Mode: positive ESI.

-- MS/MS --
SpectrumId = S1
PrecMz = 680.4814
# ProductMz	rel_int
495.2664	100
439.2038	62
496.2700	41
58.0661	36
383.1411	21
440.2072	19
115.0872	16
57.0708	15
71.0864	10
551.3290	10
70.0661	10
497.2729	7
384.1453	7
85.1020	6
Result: Fragments with one fitting formula: 115.0872 C5H11N2O+, 85.1020 C6H13+, 71.0864 C5H11+, 70.0661 C4H8N+, 58.0661 C3H8N+. Formula: undetermined. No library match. Elutes at 17.0 min.

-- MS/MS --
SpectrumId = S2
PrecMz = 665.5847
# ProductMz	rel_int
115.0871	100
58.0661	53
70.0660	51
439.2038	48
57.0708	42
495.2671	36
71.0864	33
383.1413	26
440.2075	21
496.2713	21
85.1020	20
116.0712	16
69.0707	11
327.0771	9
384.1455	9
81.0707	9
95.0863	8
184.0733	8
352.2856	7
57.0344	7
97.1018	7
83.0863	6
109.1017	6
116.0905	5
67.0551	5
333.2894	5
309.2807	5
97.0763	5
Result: Ion C40H77N2O5+, likely [M+H]+ of C40H76N2O5; structure open. (p = 0.97). Elutes at 17.1 min.
Assigned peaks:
  57.0344 C3H5O+
  57.0708 C4H9+
  58.0661 C3H8N+
  67.0551 C5H7+
  69.0707 C5H9+
  70.0660 C4H8N+
  71.0864 C5H11+
  81.0707 C6H9+
  83.0863 C6H11+
  85.1020 C6H13+
  95.0863 C7H11+
  97.0763 C5H9N2+
  97.1018 C7H13+
  109.1017 C8H13+
  115.0871 C5H11N2O+
  116.0712 C5H10NO2+
  309.2807 C20H37O2+
  352.2856 C21H38NO3+
Candidates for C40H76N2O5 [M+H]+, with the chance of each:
  CCCCCCCCCC=CCCCCCCCC(=O)OC(CCCCCCCC)CCCCCCC(=O)NC(CCCN)C(=O)O: 0.08
  CCCCCCCCCCCCCC(CC(=O)NC(CCCN)C(=O)O)OC(=O)CCCCCCCCCC1CC1CCCCCC: 0.05
  not listed: 0.87

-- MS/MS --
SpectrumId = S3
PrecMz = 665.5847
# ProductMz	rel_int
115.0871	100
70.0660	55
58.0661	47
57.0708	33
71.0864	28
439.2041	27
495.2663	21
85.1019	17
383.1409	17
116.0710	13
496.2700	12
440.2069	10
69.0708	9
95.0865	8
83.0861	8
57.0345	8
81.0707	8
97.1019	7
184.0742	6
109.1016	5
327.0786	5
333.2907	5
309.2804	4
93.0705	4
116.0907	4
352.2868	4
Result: Ion C40H77N2O5+, likely [M+H]+ of C40H76N2O5; structure open. (p = 0.97). Elutes at 17.0 min.
Assigned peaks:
  57.0345 C3H5O+
  57.0708 C4H9+
  58.0661 C3H8N+
  69.0708 C5H9+
  70.0660 C4H8N+
  71.0864 C5H11+
  81.0707 C6H9+
  83.0861 C6H11+
  85.1019 C6H13+
  93.0705 C7H9+
  95.0865 C7H11+
  97.1019 C7H13+
  109.1016 C8H13+
  115.0871 C5H11N2O+
  116.0710 C5H10NO2+
  309.2804 C20H37O2+
  333.2907 C21H37N2O+
  352.2868 C21H38NO3+
Candidates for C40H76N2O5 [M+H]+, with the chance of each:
  CCCCCCCCCC=CCCCCCCCC(=O)OC(CCCCCCCC)CCCCCCC(=O)NC(CCCN)C(=O)O: 0.08
  CCCCCCCCCCCCCC(CC(=O)NC(CCCN)C(=O)O)OC(=O)CCCCCCCCCC1CC1CCCCCC: 0.05
  not listed: 0.87

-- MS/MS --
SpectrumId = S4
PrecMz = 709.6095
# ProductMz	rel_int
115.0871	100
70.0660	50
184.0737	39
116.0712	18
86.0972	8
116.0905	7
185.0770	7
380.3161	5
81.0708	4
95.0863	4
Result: Fragments with one fitting formula: 116.0712 C5H10NO2+, 115.0871 C5H11N2O+, 86.0972 C5H12N+, 70.0660 C4H8N+. Possible markers: 70.0660 (proline immonium). Formula: undetermined. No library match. Elutes at 16.9 min.

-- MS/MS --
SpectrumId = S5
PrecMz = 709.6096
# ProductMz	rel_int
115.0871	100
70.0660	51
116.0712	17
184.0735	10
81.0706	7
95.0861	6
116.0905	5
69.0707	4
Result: Tentative composition C42H81N2O6+. (p = 0.56). Elutes at 17.0 min.
Assigned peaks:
  69.0707 C5H9+
  70.0660 C4H8N+
  81.0706 C6H9+
  95.0861 C7H11+
  115.0871 C5H11N2O+
  116.0712 C5H10NO2+
  184.0735 C9H12O4+•
Candidates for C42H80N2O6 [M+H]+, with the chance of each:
  CCCCCCCCCCCCCCCC(CC(=O)NC(CCCN)C(=O)O)OC(=O)CC(O)CCCCCCCC1CC1CCCCCC: 0.14
  not listed: 0.86

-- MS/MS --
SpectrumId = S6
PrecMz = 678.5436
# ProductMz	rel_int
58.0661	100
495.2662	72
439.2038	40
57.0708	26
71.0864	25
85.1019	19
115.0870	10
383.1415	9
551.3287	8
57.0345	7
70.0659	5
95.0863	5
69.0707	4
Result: Fragments with one fitting formula: 115.0870 C5H11N2O+, 85.1019 C6H13+, 71.0864 C5H11+, 58.0661 C3H8N+, 57.0708 C4H9+. Formula: undetermined. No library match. Elutes at 17.0 min.

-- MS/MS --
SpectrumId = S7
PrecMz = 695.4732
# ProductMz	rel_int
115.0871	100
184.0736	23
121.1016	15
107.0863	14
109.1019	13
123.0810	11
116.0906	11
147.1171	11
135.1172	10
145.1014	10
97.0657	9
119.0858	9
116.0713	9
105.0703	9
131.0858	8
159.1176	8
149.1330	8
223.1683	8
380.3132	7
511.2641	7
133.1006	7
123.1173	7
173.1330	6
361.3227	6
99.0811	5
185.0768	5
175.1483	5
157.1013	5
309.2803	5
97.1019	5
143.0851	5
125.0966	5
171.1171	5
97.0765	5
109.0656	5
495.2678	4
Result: Fragments with one fitting formula: 173.1330 C13H17+, 159.1176 C12H15+, 157.1013 C12H13+, 149.1330 C11H17+, 147.1171 C11H15+, 145.1014 C11H13+, 131.0858 C10H11+, 123.1173 C9H15+, 123.0810 C8H11O+, 119.0858 C9H11+, 116.0713 C5H10NO2+, 115.0871 C5H11N2O+, 109.1019 C8H13+, 107.0863 C8H11+, 105.0703 C8H9+, 99.0811 C6H11O+, 97.0657 C6H9O+. Formula: undetermined. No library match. Elutes at 17.0 min.

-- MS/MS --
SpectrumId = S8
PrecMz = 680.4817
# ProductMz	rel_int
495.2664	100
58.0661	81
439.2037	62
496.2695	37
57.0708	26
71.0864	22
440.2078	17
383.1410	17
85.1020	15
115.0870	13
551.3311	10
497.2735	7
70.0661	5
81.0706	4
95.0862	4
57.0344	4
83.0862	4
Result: Fragments with one fitting formula: 115.0870 C5H11N2O+, 85.1020 C6H13+, 71.0864 C5H11+, 70.0661 C4H8N+, 58.0661 C3H8N+. Tentative formulas, best first: C42H67NO4P+ (score 0.12, explains 71%). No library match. Elutes at 17.0 min.

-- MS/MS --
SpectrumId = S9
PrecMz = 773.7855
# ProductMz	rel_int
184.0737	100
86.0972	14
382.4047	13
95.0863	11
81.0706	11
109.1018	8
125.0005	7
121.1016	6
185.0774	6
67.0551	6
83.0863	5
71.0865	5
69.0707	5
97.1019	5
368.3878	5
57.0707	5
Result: Fragments with one fitting formula: 109.1018 C8H13+, 97.1019 C7H13+, 95.0863 C7H11+, 86.0972 C5H12N+, 83.0863 C6H11+, 81.0706 C6H9+, 71.0865 C5H11+, 69.0707 C5H9+, 67.0551 C5H7+. Formula: undetermined. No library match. Elutes at 17.0 min.

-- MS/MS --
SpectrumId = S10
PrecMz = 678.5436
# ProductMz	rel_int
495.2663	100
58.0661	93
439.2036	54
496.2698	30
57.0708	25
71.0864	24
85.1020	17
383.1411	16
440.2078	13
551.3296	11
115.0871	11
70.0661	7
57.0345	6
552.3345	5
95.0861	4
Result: Fragments with one fitting formula: 115.0871 C5H11N2O+, 85.1020 C6H13+, 71.0864 C5H11+, 70.0661 C4H8N+, 58.0661 C3H8N+. Formula: undetermined. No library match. Elutes at 17.1 min.

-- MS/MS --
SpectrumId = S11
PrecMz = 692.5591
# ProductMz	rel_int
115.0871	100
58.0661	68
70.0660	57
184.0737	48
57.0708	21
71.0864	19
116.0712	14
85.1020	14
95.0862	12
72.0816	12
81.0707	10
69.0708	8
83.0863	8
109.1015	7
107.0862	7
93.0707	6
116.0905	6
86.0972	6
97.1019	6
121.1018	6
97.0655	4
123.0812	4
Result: Composition C38H79NO7P+; not identified further. A better scan would help confirm this. (p = 0.93). Elutes at 17.0 min.
Assigned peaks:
  57.0708 C4H9+
  58.0661 C3H8N+
  69.0708 C5H9+
  70.0660 C4H8N+
  71.0864 C5H11+
  72.0816 C4H10N+
  81.0707 C6H9+
  83.0863 C6H11+
  85.1020 C6H13+
  86.0972 C5H12N+
  93.0707 C7H9+
  95.0862 C7H11+
  97.0655 C6H9O+
  97.1019 C7H13+
  107.0862 C8H11+
  109.1015 C8H13+
  116.0712 C5H10NO2+
  123.0812 C8H11O+
  184.0737 C5H15NO4P+

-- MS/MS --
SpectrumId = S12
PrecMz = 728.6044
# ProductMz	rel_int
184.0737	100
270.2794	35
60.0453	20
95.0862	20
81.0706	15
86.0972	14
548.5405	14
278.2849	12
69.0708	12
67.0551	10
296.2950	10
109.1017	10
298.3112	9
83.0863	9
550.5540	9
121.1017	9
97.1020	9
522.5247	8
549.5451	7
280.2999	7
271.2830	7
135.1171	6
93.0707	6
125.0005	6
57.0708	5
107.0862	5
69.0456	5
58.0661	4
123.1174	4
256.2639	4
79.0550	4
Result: Fragments with one fitting formula: 109.1017 C8H13+, 107.0862 C8H11+, 97.1020 C7H13+, 95.0862 C7H11+, 93.0707 C7H9+, 86.0972 C5H12N+, 83.0863 C6H11+, 81.0706 C6H9+, 69.0708 C5H9+, 67.0551 C5H7+, 60.0453 C2H6NO+, 57.0708 C4H9+. Formula: undetermined. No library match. Elutes at 16.9 min.

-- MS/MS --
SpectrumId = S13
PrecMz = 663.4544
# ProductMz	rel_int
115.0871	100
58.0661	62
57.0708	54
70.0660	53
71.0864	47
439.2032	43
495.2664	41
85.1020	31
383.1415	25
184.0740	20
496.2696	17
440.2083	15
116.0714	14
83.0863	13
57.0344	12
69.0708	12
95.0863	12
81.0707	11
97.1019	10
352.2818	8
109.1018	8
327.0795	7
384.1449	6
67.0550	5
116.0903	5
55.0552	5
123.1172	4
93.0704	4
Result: Fragments with one fitting formula: 116.0714 C5H10NO2+, 115.0871 C5H11N2O+, 109.1018 C8H13+, 97.1019 C7H13+, 95.0863 C7H11+, 85.1020 C6H13+, 83.0863 C6H11+, 81.0707 C6H9+, 71.0864 C5H11+, 70.0660 C4H8N+, 69.0708 C5H9+, 67.0550 C5H7+, 58.0661 C3H8N+. Possible markers: 70.0660 (proline immonium). Formula: undetermined. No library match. Elutes at 17.0 min.

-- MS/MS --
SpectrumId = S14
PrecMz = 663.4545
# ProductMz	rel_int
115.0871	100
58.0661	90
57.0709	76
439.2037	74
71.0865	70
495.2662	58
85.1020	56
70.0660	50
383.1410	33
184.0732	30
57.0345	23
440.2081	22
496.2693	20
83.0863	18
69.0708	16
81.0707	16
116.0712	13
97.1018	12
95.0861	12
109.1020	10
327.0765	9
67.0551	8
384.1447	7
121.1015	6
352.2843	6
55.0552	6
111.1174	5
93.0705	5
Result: Fragments with one fitting formula: 116.0712 C5H10NO2+, 115.0871 C5H11N2O+, 111.1174 C8H15+, 109.1020 C8H13+, 97.1018 C7H13+, 95.0861 C7H11+, 93.0705 C7H9+, 85.1020 C6H13+, 83.0863 C6H11+, 81.0707 C6H9+, 71.0865 C5H11+, 70.0660 C4H8N+, 69.0708 C5H9+, 67.0551 C5H7+, 55.0552 C4H7+. Possible markers: 70.0660 (proline immonium). Formula: undetermined. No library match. Elutes at 17.0 min.

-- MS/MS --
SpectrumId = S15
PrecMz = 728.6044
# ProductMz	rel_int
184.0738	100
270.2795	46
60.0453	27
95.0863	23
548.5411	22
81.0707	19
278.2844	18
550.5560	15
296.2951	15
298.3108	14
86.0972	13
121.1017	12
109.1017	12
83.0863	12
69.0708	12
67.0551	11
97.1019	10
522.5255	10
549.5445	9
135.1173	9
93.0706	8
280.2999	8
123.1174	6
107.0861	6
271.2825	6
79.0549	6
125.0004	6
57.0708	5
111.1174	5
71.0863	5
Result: Fragments with one fitting formula: 123.1174 C9H15+, 111.1174 C8H15+, 109.1017 C8H13+, 107.0861 C8H11+, 97.1019 C7H13+, 95.0863 C7H11+, 93.0706 C7H9+, 86.0972 C5H12N+, 83.0863 C6H11+, 81.0707 C6H9+, 79.0549 C6H7+, 69.0708 C5H9+, 67.0551 C5H7+, 60.0453 C2H6NO+, 57.0708 C4H9+. Formula: undetermined. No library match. Elutes at 17.0 min.

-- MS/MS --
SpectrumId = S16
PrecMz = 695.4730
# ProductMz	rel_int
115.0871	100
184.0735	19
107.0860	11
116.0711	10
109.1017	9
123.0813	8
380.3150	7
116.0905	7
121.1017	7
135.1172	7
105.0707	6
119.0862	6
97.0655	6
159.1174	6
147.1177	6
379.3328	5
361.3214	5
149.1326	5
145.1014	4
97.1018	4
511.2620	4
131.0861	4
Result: Fragments with one fitting formula: 159.1174 C12H15+, 147.1177 C11H15+, 123.0813 C8H11O+, 119.0862 C9H11+, 116.0711 C5H10NO2+, 115.0871 C5H11N2O+, 109.1017 C8H13+, 107.0860 C8H11+, 105.0707 C8H9+, 97.0655 C6H9O+. Formula: undetermined. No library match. Elutes at 17.1 min.

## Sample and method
Source: Theonella swinhoei
Acquired on: Q Exactive
Preparation in this study: Sponge extracts analysed by LC-MS on a Q Exactive; extraction phases and collision energy settings varied between runs.
Extract: 1-phase extraction
Title: Theonella swinhoei (white chemotype)
MassIVE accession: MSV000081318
